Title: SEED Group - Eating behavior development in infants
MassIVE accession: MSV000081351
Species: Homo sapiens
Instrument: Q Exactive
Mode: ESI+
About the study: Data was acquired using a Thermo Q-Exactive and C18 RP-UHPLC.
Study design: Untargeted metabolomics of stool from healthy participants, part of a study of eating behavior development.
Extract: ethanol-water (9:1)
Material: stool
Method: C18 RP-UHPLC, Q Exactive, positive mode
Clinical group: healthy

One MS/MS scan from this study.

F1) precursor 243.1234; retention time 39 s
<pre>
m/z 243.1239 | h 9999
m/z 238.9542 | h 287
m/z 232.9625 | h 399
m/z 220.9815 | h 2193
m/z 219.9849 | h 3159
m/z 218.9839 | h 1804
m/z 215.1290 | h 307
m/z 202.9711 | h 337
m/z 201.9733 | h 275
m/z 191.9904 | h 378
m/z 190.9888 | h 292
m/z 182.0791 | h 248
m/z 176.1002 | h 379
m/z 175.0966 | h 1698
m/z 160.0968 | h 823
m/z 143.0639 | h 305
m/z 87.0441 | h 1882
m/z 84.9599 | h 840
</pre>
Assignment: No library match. Formula: undetermined. Small ions: 87.0441 C4H7O2+.
